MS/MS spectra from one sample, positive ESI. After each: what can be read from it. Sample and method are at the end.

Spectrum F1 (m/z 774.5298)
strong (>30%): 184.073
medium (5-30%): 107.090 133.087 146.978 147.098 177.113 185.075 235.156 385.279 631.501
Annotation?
Best ion formula, uncertain: C41H77NO10P+. (p = 0.59). Retention 9.0 min.

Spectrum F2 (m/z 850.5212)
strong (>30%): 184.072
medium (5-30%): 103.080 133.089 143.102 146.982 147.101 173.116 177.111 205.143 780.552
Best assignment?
Best ion formula, uncertain: C46H77NO11P+. (p = 0.80). Retention 8.9 min.
Assigned peaks: m/z 205.143 C10H21O4+ | m/z 173.116 C9H17O3+ | m/z 147.101 C7H15O3+

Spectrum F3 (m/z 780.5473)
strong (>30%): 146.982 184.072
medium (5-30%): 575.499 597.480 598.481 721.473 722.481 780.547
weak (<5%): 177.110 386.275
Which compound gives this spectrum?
Best ion formula, uncertain: C42H80NNaO8P+. Class: Glycerophospholipids. (p = 0.62). Retention 9.8 min.
Assigned peaks: m/z 780.547 C42H80NNaO8P+ (precursor) | m/z 721.473 C39H71NaO8P+ | m/z 146.982 C2H5NaO4P+

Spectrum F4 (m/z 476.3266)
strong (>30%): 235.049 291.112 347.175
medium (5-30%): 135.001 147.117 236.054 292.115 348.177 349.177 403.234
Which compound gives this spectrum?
[M+NH4]+ of C28H43O3P; best candidate, uncertain: bis(2,4-ditert-butylphenyl) hydrogen phosphite, CC(C)(C)c1ccc(OP(O)Oc2ccc(C(C)(C)C)cc2C(C)(C)C)c(C(C)(C)C)c1. Class: Benzene and substituted derivatives. (p = 0.56). Retention 9.7 min.
Possible structures for C28H43O3P [M+NH4]+ (probability): 56% bis(2,4-ditert-butylphenyl) hydrogen phosphite, CC(C)(C)c1ccc(OP(O)Oc2ccc(C(C)(C)C)cc2C(C)(C)C)c(C(C)(C)C)c1 | 44% none of these
Assigned peaks: m/z 347.175 C20H28O3P+ | m/z 291.112 C16H20O3P+ | m/z 147.117 C11H15+

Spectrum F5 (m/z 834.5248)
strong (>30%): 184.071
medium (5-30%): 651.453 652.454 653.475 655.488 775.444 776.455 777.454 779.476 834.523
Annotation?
Best ion formula, uncertain: C44H78NNaO10P+. (p = 0.58). Retention 8.9 min.
Assigned peaks: m/z 834.523 C44H78NNaO10P+ (precursor) | m/z 779.476 C41H73NaO10P+

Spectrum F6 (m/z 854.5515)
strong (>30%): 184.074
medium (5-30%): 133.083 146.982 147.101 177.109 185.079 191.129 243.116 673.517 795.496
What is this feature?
Best ion formula, uncertain: C46H81NO11P+. Class: Glycerophospholipids. (p = 0.81). Retention 9.0 min.
Assigned peaks: m/z 191.129 C9H19O4+ | m/z 147.101 C7H15O3+

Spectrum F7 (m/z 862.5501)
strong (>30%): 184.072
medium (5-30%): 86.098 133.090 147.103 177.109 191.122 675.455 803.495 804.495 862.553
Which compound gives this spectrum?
A weak lead: PC 40:8;O2, C48H80NO10P, [M+H]+. This scan alone may not settle the call. (p = 0.60). Retention 9.3 min.
Assigned peaks: m/z 862.553 C48H81NO10P+ (precursor) | m/z 675.455 C36H68O9P+ | m/z 86.098 C5H12N+

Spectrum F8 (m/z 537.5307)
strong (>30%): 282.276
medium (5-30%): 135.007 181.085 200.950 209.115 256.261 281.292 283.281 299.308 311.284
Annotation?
The ion is C34H69N2O2+. This scan alone may not settle the call. Much of the strong signal is not assigned to this ion. Retention 10.0 min.

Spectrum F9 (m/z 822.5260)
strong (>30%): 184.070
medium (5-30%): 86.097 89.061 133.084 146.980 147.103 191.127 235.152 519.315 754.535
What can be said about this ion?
Best ion formula, uncertain: C45H77NO10P+. Retention 9.2 min.

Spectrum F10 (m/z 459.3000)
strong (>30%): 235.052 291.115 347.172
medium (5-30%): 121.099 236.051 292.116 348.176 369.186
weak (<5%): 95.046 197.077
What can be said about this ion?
Best ion formula, uncertain: C28H44O3P+. Another ion of the same compound would help confirm this. (p = 0.79). Retention 9.7 min.
Assigned peaks: m/z 291.115 C16H20O3P+

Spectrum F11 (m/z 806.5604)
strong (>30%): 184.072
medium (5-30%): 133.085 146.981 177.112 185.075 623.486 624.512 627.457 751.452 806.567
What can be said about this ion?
Likely the lipid PC 38:6 (C46H80NO8P, [M+H]+). This scan alone may not settle the call. (p = 0.74). Retention 9.4 min.

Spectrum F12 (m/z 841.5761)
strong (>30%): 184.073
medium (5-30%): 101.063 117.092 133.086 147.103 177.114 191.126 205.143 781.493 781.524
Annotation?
Best ion formula, uncertain: C46H83NO10P+. The selected precursor is its M+1 isotope peak. (p = 0.71). Retention 9.4 min.

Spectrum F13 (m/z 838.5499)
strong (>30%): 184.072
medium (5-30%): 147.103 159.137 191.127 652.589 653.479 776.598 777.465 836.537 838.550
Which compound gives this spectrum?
Best ion formula, uncertain: C46H81NO10P+. This scan alone may not settle the call. (p = 0.66). Retention 9.5 min.
Assigned peaks: m/z 838.550 C46H81NO10P+ (precursor) | m/z 191.127 C9H19O4+ | m/z 159.137 C9H19O2+ | m/z 147.103 C7H15O3+

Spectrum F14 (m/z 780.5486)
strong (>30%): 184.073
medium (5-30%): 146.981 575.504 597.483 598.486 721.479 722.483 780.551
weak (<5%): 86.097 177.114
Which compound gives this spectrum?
Best ion formula, uncertain: C42H80NNaO8P+. Class: Glycerophospholipids. (p = 0.62). Retention 9.3 min.
Assigned peaks: m/z 780.551 C42H80NNaO8P+ (precursor) | m/z 721.479 C39H71NaO8P+ | m/z 146.981 C2H5NaO4P+

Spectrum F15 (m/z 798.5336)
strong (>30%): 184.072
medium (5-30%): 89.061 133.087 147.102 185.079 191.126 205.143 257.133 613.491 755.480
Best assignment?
Best ion formula, uncertain: C45H78NNaO7P+. This scan alone may not settle the call. (p = 0.75). Retention 9.6 min.
Assigned peaks: m/z 257.133 C20H17+ | m/z 205.143 C10H21O4+ | m/z 191.126 C9H19O4+ | m/z 147.102 C7H15O3+

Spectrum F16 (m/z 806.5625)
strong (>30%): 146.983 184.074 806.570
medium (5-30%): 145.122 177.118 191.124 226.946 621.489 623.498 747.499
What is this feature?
Likely formula C46H80NO8P ([M+H]+, ion C46H81NO8P+). Class: Glycerophospholipids. (p = 0.76). Retention 9.9 min.
Assigned peaks: m/z 806.570 C46H81NO8P+ (precursor) | m/z 747.499 C43H72O8P+ | m/z 146.983 C4H4O4P+ | m/z 145.122 C8H17O2+

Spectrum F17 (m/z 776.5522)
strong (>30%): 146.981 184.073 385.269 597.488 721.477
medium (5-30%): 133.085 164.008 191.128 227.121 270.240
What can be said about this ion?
Best ion formula, uncertain: C45H79NO7P+. This scan alone may not settle the call. (p = 0.72). Retention 9.1 min.
Assigned peaks: m/z 385.269 C18H42O6P+ | m/z 270.240 C16H32NO2+ | m/z 191.128 C9H19O4+

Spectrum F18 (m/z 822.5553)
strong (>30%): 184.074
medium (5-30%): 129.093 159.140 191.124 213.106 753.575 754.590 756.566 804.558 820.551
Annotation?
A weak lead: PC 38:6;O, C46H80NO9P, [M+H]+. This scan alone may not settle the call. (p = 0.69). Retention 9.8 min.
Assigned peaks: m/z 804.558 C46H79NO8P+

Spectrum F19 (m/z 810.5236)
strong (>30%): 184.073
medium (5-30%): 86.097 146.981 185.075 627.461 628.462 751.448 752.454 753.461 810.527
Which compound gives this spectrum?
Likely formula C44H76NO10P ([M+H]+, ion C44H77NO10P+). Class: Glycerophospholipids. This scan alone may not settle the call. (p = 0.73). Retention 9.1 min.
Possible structures (probability): 16% PC(DiMe(9,3)/DiMe(9,3)), CCCc1oc(CCCCCCCCC(=O)OCC(COP(=O)(O)OCC[N+](C)(C)C)OC(=O)CCCCCCCCc2oc(CCC)c(C)c2C)c(C)c1C as [M]+ | 9% CCCCCCCCCCCCCCCC(=O)OCC(COP(=O)(O)OCC[N+](C)(C)C)OC(=O)CCCC=CCC1C=CC(=O)C1=CC1OC1CCCCC as [M+H]+ | 6% CCCCCC(=O)C=CC=CCCCCCCCC(=O)OC(COC(=O)CCCCCCCCc1oc(CCC)c(C)c1C)COP(=O)(O)OCC[N+](C)(C)C as [M+H]+ | 6% CCCCCC=CCC1C=CC(=O)C1=CC1OC1CCCC(=O)OC(COC(=O)CCCCCCCCCCCCCCC)COP(=O)(O)OCC[N+](C)(C)C as [M]+ | 6% CCCCCC(=O)C=CC=CCCCCCCCC(=O)OCC(COP(=O)(O)OCC[N+](C)(C)C)OC(=O)CCCCCCCCc1oc(CCC)c(C)c1C as [M+H]+ | 57% none of these
Assigned peaks: m/z 810.527 C44H77NO10P+ (precursor) | m/z 752.454 C40H67NO10P+ | m/z 751.448 C41H68O10P+ | m/z 86.097 C5H12N+

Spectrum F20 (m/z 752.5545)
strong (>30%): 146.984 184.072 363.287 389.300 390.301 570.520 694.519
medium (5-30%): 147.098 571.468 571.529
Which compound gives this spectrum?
Best ion formula, uncertain: C43H79NO7P+. Class: Glycerophospholipids. (p = 0.76). Retention 9.6 min.
Assigned peaks: m/z 694.519 C40H73NO6P+ | m/z 363.287 C23H39O3+ | m/z 146.984 C4H4O4P+

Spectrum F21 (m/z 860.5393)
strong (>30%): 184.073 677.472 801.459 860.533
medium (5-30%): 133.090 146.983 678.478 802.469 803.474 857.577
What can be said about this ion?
Best ion formula, uncertain: C46H80NNaO10P+. Class: Glycerophospholipids. (p = 0.76). Retention 8.9 min.
Assigned peaks: m/z 860.533 C46H80NNaO10P+ (precursor) | m/z 802.469 C42H70NNaO10P+ | m/z 146.983 C4H4O4P+

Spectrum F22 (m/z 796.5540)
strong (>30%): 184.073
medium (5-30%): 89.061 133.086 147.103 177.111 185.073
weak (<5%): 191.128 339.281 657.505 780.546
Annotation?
Best ion formula, uncertain: C44H79NO9P+. This scan alone may not settle the call. (p = 0.62). Retention 9.2 min.
Assigned peaks: m/z 191.128 C9H19O4+

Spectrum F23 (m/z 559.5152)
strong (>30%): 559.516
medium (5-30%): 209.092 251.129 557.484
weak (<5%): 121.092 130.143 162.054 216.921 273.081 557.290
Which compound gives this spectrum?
The ion is C34H68N2NaO2+. Another ion of the same compound would help confirm this. Retention 10.6 min.

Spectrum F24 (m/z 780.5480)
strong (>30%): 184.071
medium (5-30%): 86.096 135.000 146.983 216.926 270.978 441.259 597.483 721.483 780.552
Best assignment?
Best ion formula, uncertain: C44H79NO8P+. Retention 10.4 min.

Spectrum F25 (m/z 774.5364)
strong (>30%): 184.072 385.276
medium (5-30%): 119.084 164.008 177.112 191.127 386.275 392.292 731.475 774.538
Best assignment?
Best ion formula, uncertain: C45H77NO7P+. This scan alone may not settle the call. (p = 0.72). Retention 9.8 min.
Assigned peaks: m/z 774.538 C45H77NO7P+ (precursor) | m/z 191.127 C9H19O4+ | m/z 119.084 C9H11+

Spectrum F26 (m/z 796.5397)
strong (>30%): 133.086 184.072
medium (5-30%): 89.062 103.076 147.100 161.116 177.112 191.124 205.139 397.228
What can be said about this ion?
A weak lead: PC 36:5;O, C44H78NO9P, [M+H]+. This scan alone may not settle the call. (p = 0.54). Retention 9.4 min.
Assigned peaks: m/z 161.116 C8H17O3+ | m/z 147.100 C7H15O3+ | m/z 103.076 C5H11O2+

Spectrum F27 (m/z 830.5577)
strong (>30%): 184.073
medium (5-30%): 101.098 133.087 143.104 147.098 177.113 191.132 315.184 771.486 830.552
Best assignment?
Mass differences fit C3H9N to 771.486. Retention 9.5 min.

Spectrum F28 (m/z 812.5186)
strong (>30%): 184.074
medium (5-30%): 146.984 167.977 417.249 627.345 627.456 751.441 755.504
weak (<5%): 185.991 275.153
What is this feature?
Best ion formula, uncertain: C47H75NO8P+. (p = 0.56). Retention 10.1 min.
Possible structures for C47H74NO8P [M+H]+ (probability): 15% CCCCCCCCCCCCCCCC(=O)OCC(COP(=O)([O-])OCC[N+](C)(C)C)OC(=O)CCCCCCCCc1ccc2cc3ccccc3cc2c1 | 85% none of these
Assigned peaks: m/z 755.504 C45H72O7P+ | m/z 627.345 C36H52O7P+ | m/z 146.984 C4H4O4P+

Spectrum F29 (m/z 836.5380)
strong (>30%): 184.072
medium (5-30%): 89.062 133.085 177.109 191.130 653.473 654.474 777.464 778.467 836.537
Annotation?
Likely formula C46H78NO10P ([M+H]+, ion C46H79NO10P+). Class: Glycerophospholipids. (p = 0.76). Retention 9.2 min.
Assigned peaks: m/z 836.537 C46H79NO10P+ (precursor) | m/z 777.464 C43H70O10P+

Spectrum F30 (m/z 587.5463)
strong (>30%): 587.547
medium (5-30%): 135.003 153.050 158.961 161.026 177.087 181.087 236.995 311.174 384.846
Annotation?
Best ion formula, uncertain: C36H72N2NaO2+. Another ion of the same compound would help confirm this. Retention 10.0 min.

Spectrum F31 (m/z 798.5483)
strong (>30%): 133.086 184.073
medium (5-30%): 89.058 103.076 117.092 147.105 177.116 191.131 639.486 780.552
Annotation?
Small ions: 117.092 C6H13O2+, 103.076 C5H11O2+. Retention 9.0 min.

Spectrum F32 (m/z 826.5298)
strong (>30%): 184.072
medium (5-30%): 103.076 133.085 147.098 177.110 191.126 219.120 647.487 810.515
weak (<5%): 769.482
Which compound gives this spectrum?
A weak lead: PC 40:10, C48H76NO8P, [M+H]+. This scan alone may not settle the call. (p = 0.63). Retention 9.0 min.
Assigned peaks: m/z 769.482 C45H70O8P+ | m/z 103.076 C5H11O2+

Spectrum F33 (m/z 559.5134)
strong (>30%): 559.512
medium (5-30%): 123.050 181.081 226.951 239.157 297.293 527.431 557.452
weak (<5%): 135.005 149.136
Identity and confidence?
The ion is C34H68N2NaO2+. Another ion of the same compound would help confirm this. Retention 10.0 min.

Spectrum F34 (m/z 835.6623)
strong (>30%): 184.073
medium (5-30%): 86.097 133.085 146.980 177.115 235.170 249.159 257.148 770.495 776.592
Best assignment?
Likely formula C49H91N2O6P ([M+H]+, ion C49H92N2O6P+). Class: Sphingolipids. (p = 0.76). Retention 9.8 min.
Assigned peaks: m/z 776.592 C46H83NO6P+ | m/z 249.159 C14H21N2O2+ | m/z 235.170 C15H23O2+ | m/z 86.097 C5H12N+

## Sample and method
Organism: Mus musculus
Acquired on: maXis 4G
Preparation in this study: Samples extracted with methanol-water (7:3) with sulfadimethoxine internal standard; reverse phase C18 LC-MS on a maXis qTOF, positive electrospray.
Sample metadata: extract: methanol-water (7:3); treatment: glycocholic acid gavage; material: blood
Study: Bile acids gavage experiment
Accession: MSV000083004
